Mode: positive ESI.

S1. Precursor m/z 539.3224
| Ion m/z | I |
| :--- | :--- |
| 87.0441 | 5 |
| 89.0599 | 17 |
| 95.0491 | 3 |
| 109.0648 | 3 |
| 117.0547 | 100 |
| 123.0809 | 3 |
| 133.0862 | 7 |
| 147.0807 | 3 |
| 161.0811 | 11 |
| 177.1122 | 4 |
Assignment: Candidate ion formulas, none certain: C29H47O9+ (86% of fragment height). Assuming C29H47O9+: peaks explained: 161.0811 C7H13O4+, 133.0862 C6H13O3+, 117.0547 C5H9O3+, 89.0599 C4H9O2+, 87.0441 C4H7O2+. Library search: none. Observed at 406 s.

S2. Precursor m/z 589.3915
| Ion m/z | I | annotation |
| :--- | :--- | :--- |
| 123.0417 | 50 | C5H8NaO2+ |
| 123.0806 | 8 |  |
| 137.0571 | 23 | C6H10NaO2+ |
| 179.0680 | 9 |  |
| 181.0835 | 13 | C8H14NaO3+ |
| 195.0993 | 8 | C9H16NaO3+ |
| 197.0784 | 12 | C8H14NaO4+ |
| 211.0943 | 9 | C9H16NaO4+ |
| 237.1102 | 12 |  |
| 589.3961 | 100 | C29H58NaO10+ (precursor) |
Assignment: Tentatively CCCCCCCCCCCCOCCOCCOCCOCCOCCOCCOCCOCC(=O)OC or a related isomer (C29H58O10, [M+Na]+). Class: Carboxylic acids and derivatives. This ion alone may not settle the call. Confidence 0.54. Observed at 655 s.

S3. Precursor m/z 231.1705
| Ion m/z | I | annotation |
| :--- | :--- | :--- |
| 86.0602 | 18 | C4H8NO+ |
| 100.0394 | 21 | C4H6NO2+ |
| 100.1121 | 40 | C6H14N+ |
| 101.0598 | 24 | C5H9O2+ |
| 114.0915 | 20 | C6H12NO+ |
| 115.0391 | 17 | C5H7O3+ |
| 118.0863 | 16 | C5H12NO2+ |
| 199.1442 | 28 | C10H19N2O2+ loss of CH4O |
| 214.1438 | 41 | C11H20NO3+ loss of NH3 |
| 231.1706 | 100 | C11H23N2O3+ (precursor) |
Assignment: [M+H]+ of C11H22N2O3; best candidate, uncertain: methyl 4-(6-aminohexylamino)-4-oxobutanoate, COC(=O)CCC(=O)NCCCCCCN. Class: Fatty Acyls. Confidence 0.53. Observed at 118 s.
Possible structures for C11H22N2O3 [M+H]+ (probability): methyl 4-(6-aminohexylamino)-4-oxobutanoate, COC(=O)CCC(=O)NCCCCCCN: 0.53; 5-(6-aminohexylamino)-5-oxopentanoic acid, NCCCCCCNC(=O)CCCC(=O)O: 0.06; other: 0.41

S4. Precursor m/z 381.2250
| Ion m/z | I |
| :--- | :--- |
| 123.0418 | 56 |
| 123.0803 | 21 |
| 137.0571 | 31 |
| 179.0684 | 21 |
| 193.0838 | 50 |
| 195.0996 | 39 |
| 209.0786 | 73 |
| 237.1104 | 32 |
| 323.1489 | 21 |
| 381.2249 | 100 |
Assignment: Candidate ion formulas, none certain: C19H34NaO6+ (83% of fragment height). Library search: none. Observed at 614 s.

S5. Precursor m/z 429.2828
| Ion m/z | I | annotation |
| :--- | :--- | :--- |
| 97.0652 | 2 | C6H9O+ |
| 97.1013 | 2 | C7H13+ |
| 107.0855 | 3 | C8H11+ |
| 109.0648 | 2 | C7H9O+ |
| 123.0416 | 5 | C5H8NaO2+ |
| 123.0804 | 2 |  |
| 125.0963 | 4 | C8H13O+ |
| 137.0583 | 2 | C6H10NaO2+ |
| 387.2357 | 9 | C18H36NaO7+ loss of C3H6 |
| 429.2823 | 100 | C21H42NaO7+ (precursor) |
Assignment: C21H42NaO7+; most likely C21H42O7 as [M+Na]+. No structure assigned. This ion alone may not settle the call. Confidence 0.81. Observed at 554 s.

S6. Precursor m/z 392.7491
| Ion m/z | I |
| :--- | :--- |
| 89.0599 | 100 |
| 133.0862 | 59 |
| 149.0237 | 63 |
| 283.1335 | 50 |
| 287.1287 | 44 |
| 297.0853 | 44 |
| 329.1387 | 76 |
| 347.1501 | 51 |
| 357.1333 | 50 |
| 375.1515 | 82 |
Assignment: Small ions: 133.0862 C6H13O3+, 89.0599 C4H9O2+. No formula scored well. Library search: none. Observed at 309 s.

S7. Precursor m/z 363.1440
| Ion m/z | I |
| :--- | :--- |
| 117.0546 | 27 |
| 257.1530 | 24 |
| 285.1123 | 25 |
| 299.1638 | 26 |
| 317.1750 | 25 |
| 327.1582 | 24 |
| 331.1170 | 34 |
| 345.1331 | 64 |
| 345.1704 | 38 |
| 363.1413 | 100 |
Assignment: Losses from the precursor: H2O to 345.1331, CH4O to 331.1170. Small ions: 117.0546 C5H9O3+. No formula scored well. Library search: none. Observed at 470 s.

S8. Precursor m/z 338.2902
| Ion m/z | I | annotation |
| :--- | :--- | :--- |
| 85.1014 | 18 | C6H13+ |
| 89.0598 | 100 |  |
| 91.0543 | 44 | C7H7+ |
| 109.1012 | 7 | C8H13+ |
| 121.1012 | 8 | C9H13+ |
| 133.0860 | 41 |  |
| 177.1118 | 10 |  |
| 195.1228 | 49 | C8H19O5+ |
| 246.1991 | 14 |  |
| 321.2647 | 46 | C17H37O5+ loss of NH3 |
Assignment: Tentatively 2-[2-[2-(2-nonoxyethoxy)ethoxy]ethoxy]ethanol, CCCCCCCCCOCCOCCOCCOCCO or a related isomer (C17H36O5, [M+NH4]+). Class: Organooxygen compounds. Confidence 0.51. Observed at 603 s.
Possible structures for C17H36O5 [M+NH4]+ (probability): 2-[2-[2-(2-nonoxyethoxy)ethoxy]ethoxy]ethanol, CCCCCCCCCOCCOCCOCCOCCO: 0.34; other: 0.66

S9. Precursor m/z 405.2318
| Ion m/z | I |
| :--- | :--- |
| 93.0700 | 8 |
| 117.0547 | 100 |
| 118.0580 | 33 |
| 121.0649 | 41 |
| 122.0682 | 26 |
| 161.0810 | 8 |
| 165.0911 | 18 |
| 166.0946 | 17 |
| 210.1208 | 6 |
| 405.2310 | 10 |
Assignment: C19H34NO8+; most likely C19H30O8 as [M+NH4]+. No structure assigned. What was isolated is the M+1 isotope of that ion. Confidence 0.71. Observed at 474 s.

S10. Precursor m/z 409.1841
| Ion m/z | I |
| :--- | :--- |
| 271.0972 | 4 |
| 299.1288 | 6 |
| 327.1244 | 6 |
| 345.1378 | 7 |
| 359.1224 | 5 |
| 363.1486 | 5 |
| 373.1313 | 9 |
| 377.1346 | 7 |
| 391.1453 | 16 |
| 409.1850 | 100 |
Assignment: No formula scored well. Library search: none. Observed at 217 s.

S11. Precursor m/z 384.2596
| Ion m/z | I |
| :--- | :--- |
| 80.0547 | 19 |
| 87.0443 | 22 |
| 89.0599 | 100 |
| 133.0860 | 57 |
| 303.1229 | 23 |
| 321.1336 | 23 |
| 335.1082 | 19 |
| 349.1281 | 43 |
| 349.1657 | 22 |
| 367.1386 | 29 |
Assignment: Best ion formula, uncertain: C17H38NO8+. The call may need more than this one scan. Some main peaks are unassigned, so the spectrum may be mixed. Observed at 306 s.

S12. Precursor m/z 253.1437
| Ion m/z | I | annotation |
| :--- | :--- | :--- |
| 95.0492 | 5 | C6H7O+ |
| 109.1013 | 3 |  |
| 123.0417 | 3 |  |
| 137.0597 | 22 | C8H9O2+ |
| 165.0547 | 2 |  |
| 179.1068 | 100 | C11H15O2+ loss of C3H6O2 |
| 193.1223 | 2 |  |
| 195.1380 | 5 | C12H19O2+ loss of C2H2O2 |
| 221.1176 | 11 | C13H17O3+ loss of CH4O |
| 253.1426 | 14 | C14H21O4+ (precursor) |
Assignment: C14H21O4+; most likely C14H20O4 as [M+H]+. No structure assigned. Confidence 0.90. Observed at 575 s.

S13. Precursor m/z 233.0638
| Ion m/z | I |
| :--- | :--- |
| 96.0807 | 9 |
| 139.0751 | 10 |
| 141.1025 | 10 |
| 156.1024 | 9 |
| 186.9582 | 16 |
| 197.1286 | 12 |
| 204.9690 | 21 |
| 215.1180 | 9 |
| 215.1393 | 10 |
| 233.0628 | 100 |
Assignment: No formula scored well. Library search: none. Observed at 39 s.

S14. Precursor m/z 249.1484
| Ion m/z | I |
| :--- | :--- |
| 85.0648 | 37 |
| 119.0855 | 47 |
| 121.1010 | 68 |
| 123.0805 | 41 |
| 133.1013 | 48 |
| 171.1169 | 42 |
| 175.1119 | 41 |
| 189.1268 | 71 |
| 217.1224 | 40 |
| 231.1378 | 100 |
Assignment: Losses from the precursor: H2O to 231.1378, CH4O to 217.1224, C2H4O2 to 189.1268. Small ions: 171.1169 C13H15+, 133.1013 C10H13+, 121.1010 C9H13+, 119.0855 C9H11+, 85.0648 C5H9O+. No formula scored well. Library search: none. Observed at 587 s.

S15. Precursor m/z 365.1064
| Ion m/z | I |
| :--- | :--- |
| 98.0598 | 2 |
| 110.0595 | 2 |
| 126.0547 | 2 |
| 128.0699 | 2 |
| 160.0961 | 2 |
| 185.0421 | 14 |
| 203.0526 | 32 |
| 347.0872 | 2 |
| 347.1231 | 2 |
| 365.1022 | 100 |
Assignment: Losses from the precursor: C6H10O5 to 203.0526, C6H12O6 to 185.0421. Small ions: 126.0547 C6H8NO2+, 98.0598 C5H8NO+. No formula scored well. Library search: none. Observed at 39 s.

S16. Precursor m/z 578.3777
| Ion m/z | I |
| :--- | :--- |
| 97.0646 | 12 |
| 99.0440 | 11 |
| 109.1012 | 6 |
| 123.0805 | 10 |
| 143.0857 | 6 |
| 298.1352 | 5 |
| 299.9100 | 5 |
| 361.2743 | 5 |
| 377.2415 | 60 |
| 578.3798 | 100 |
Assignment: Small ions: 143.0857 C11H11+, 109.1012 C8H13+, 99.0440 C5H7O2+, 97.0646 C6H9O+. No formula scored well. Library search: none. Observed at 527 s.

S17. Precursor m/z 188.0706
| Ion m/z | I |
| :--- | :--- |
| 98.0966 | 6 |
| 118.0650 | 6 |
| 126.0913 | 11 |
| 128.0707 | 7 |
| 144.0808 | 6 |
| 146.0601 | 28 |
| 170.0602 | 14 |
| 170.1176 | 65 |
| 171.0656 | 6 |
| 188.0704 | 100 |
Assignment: The ion is C11H10NO2+. Observed at 159 s.

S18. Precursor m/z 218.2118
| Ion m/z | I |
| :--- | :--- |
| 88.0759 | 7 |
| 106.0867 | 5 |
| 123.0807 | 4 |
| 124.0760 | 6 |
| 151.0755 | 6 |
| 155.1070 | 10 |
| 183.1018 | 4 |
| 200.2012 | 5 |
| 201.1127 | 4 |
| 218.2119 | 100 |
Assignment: Best ion formula, uncertain: C12H28NO2+. Observed at 333 s.

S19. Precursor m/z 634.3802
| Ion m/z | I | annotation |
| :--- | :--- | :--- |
| 97.0647 | 7 | C6H9O+ |
| 117.0547 | 100 | C5H9O3+ |
| 121.1012 | 6 | C9H13+ |
| 161.0828 | 6 |  |
| 161.0962 | 13 | C11H13O+ |
| 227.1434 | 11 | C16H19O+ |
| 245.1541 | 16 | C16H21O2+ |
| 289.1801 | 28 | C18H25O3+ |
| 599.3425 | 10 | C31H51O11+ loss of H2O + NH3 |
| 634.3716 | 11 |  |
Assignment: C31H56NO12+; most likely C31H52O12 as [M+NH4]+. No structure assigned. Confidence 0.90. Observed at 554 s.

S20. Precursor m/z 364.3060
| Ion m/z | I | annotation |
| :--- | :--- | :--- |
| 85.1013 | 7 | C6H13+ |
| 87.0442 | 7 | C4H7O2+ |
| 89.0599 | 7 |  |
| 97.0649 | 12 | C6H9O+ |
| 99.0442 | 11 | C5H7O2+ |
| 101.0598 | 10 | C5H9O2+ |
| 113.0597 | 8 | C6H9O2+ |
| 117.0547 | 100 | C5H9O3+ |
| 123.0806 | 8 |  |
| 179.0916 | 40 | C7H15O5+ |
Assignment: Tentatively methyl 2-[2-(2-dodecoxyethoxy)ethoxy]acetate, CCCCCCCCCCCCOCCOCCOCC(=O)OC or a related isomer (C19H38O5, [M+NH4]+). Confidence 0.51. Observed at 662 s.
Possible structures for C19H38O5 [M+NH4]+ (probability): methyl 2-[2-(2-dodecoxyethoxy)ethoxy]acetate, CCCCCCCCCCCCOCCOCCOCC(=O)OC: 0.51; other: 0.49

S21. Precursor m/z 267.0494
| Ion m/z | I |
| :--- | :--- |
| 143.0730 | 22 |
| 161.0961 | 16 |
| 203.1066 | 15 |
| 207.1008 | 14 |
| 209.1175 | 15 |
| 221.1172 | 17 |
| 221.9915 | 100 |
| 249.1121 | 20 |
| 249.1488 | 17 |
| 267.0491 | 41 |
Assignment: C12H16BrN2+; most likely C12H15BrN2 as [M+H]+. No structure assigned. Observed at 321 s.

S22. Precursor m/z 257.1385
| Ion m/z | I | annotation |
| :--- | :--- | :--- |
| 119.0857 | 24 | C9H11+ |
| 161.0962 | 31 | C11H13O+ loss of C2H8O4 |
| 165.0911 | 22 | C10H13O2+ loss of C3H8O3 |
| 179.1068 | 97 | C11H15O2+ loss of C2H6O3 |
| 189.0911 | 31 | C12H13O2+ loss of CH8O3 |
| 197.1173 | 61 | C11H17O3+ loss of C2H4O2 |
| 207.1019 | 42 | C12H15O3+ loss of CH6O2 |
| 225.1125 | 29 | C12H17O4+ loss of CH4O |
| 239.0705 | 100 |  |
| 257.1360 | 45 | C13H21O5+ (precursor) |
Assignment: C13H21O5+; most likely C13H20O5 as [M+H]+. No structure assigned. Confidence 0.84. Observed at 423 s.

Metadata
Source given for the study: environmental samples
Instrument: Q Exactive
Study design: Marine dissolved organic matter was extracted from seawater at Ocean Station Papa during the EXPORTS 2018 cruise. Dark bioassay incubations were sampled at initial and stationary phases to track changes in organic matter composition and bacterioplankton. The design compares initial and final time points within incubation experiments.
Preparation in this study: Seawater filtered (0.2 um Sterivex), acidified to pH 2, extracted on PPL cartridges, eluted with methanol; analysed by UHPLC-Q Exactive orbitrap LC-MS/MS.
Extract: PPL solid-phase extraction, methanol eluate
Material: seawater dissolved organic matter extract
Setting: dark incubation experiment
Title: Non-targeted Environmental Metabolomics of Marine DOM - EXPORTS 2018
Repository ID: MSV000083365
